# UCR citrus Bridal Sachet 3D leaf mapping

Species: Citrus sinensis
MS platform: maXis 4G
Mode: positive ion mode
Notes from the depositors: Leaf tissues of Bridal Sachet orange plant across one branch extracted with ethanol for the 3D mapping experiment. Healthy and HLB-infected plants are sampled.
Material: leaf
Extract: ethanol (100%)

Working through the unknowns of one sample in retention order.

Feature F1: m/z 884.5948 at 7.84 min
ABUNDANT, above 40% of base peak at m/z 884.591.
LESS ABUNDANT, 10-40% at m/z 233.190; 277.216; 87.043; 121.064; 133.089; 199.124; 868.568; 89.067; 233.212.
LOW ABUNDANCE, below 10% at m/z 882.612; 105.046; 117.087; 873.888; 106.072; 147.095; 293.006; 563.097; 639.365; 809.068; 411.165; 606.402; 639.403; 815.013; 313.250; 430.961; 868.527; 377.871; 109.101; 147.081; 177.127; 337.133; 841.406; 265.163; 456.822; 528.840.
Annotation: Fragments with one fitting formula: 109.101 C8H13+, 87.043 C4H7O2+. Formula: undetermined. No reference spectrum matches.

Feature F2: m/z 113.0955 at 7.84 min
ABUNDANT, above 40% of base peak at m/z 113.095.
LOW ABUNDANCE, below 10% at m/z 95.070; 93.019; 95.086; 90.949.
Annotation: Ion formula probably C7H13O+. A better scan would help confirm this.

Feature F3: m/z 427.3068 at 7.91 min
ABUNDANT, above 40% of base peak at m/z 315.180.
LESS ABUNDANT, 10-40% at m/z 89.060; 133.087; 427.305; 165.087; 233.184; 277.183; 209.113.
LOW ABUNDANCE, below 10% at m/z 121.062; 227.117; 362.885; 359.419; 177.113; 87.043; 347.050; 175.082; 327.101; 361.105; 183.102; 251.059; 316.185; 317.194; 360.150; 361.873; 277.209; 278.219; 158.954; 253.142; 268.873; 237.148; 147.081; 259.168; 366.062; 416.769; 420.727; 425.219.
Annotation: Tentatively CC(C)(C)CC(C)(C)c1ccc(OCCOCCOCCOCCOCCO)cc1 (C24H42O6, [M+H]+). A better scan would help confirm this.
Assigned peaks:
87.043 C4H7O2+
147.081 C10H11O+
183.102 C10H15O3+
237.148 C14H21O3+
253.142 C14H21O4+
315.180 C16H27O6+
317.194 C16H29O6+
427.305 C24H43O6+ (precursor)
Candidates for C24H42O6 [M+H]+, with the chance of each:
CC(C)(C)CC(C)(C)c1ccc(OCCOCCOCCOCCOCCO)cc1 (0.61)
CCCCCC(C)(C)c1ccc(OCCOCCOCCOCCOCCO)cc1 (0.06)
none of these (0.33)

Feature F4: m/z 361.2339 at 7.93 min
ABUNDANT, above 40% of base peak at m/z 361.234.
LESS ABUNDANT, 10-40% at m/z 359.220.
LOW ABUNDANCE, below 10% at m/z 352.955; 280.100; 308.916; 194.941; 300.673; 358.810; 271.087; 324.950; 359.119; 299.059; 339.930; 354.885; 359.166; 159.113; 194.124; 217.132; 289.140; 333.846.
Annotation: Ion formula probably C20H34NaO4+. A better scan would help confirm this.

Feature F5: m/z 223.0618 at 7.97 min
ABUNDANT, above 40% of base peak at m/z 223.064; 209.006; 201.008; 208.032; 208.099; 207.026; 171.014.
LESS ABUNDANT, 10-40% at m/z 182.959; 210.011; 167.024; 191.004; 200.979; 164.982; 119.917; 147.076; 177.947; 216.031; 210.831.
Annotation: Reads as siloxane background ion. A better scan would help confirm this.

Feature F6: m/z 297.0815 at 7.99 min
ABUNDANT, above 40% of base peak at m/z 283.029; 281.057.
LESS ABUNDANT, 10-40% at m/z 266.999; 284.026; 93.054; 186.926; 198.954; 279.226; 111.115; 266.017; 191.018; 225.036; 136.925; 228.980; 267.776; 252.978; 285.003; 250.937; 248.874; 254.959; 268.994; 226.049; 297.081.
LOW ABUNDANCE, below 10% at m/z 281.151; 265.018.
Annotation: Fragments with one fitting formula: 93.054 C3H9O3+. Formula: undetermined. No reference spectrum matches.

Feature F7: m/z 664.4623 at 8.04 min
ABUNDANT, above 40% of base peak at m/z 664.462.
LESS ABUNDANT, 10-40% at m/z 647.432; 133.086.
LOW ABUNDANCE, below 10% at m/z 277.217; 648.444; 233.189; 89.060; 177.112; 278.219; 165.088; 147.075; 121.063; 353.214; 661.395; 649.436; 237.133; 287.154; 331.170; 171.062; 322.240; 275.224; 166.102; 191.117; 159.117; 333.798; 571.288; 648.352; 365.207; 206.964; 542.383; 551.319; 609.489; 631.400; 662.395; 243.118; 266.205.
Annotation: Tentatively Oxtoxynol-10, CC(C)(C)CC(C)(C)c1ccc(OCCOCCOCCOCCOCCOCCOCCOCCOCCOCCO)cc1 (C34H62O11, [M+NH4]+). Likely class: Benzene and substituted derivatives.
Assigned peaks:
89.060 C4H9O2+
133.086 C6H13O3+
159.117 C12H15+
177.112 C8H17O4+
233.189 C16H25O+
237.133 C10H21O6+
243.118 C19H15+
277.217 C18H29O2+
331.170 C23H23O2+
353.214 C16H33O8+
365.207 C24H29O3+
542.383 C26H56NO10+
647.432 C34H63O11+ (loss of NH3)
664.462 C34H66NO11+ (precursor)
Candidates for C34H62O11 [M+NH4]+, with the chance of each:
Oxtoxynol-10, CC(C)(C)CC(C)(C)c1ccc(OCCOCCOCCOCCOCCOCCOCCOCCOCCOCCO)cc1 (0.55)
CCCCCCCCc1ccc(OCCOCCOCCOCCOCCOCCOCCOCCOCCOCCO)cc1 (0.10)
CCCCCC(C)(C)c1ccc(OCCOCCOCCOCCOCCOCCOCCOCCOCCOCCO)cc1 (0.04)
none of these (0.31)

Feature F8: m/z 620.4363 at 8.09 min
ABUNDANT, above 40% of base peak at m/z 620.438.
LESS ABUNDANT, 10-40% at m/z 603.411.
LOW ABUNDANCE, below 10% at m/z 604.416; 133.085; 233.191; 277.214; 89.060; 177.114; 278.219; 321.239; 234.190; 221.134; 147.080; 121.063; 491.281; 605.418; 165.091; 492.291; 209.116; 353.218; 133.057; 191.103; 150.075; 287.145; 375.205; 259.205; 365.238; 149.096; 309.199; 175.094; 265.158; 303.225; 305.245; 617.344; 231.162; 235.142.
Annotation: Tentatively Igepal CA, CC(C)(C)CC(C)(C)c1ccc(OCCOCCOCCOCCOCCOCCOCCOCCOCCO)cc1 (C32H58O10, [M+NH4]+). Likely class: Benzene and substituted derivatives.
Assigned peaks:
89.060 C4H9O2+
133.085 C6H13O3+
147.080 C10H11O+
149.096 C10H13O+
150.075 C5H12NO4+
165.091 C10H13O2+
209.116 C12H17O3+
233.191 C16H25O+
259.205 C18H27O+
265.158 C19H21O+
277.214 C18H29O2+
287.145 C14H23O6+
321.239 C20H33O3+
353.218 C16H33O8+
491.281 C24H43O10+
603.411 C32H59O10+ (loss of NH3)
620.438 C32H62NO10+ (precursor)
Candidates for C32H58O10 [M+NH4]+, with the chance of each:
Igepal CA, CC(C)(C)CC(C)(C)c1ccc(OCCOCCOCCOCCOCCOCCOCCOCCOCCO)cc1 (0.57)
CCCCCCCCc1ccc(OCCOCCOCCOCCOCCOCCOCCOCCOCCO)cc1 (0.13)
none of these (0.30)
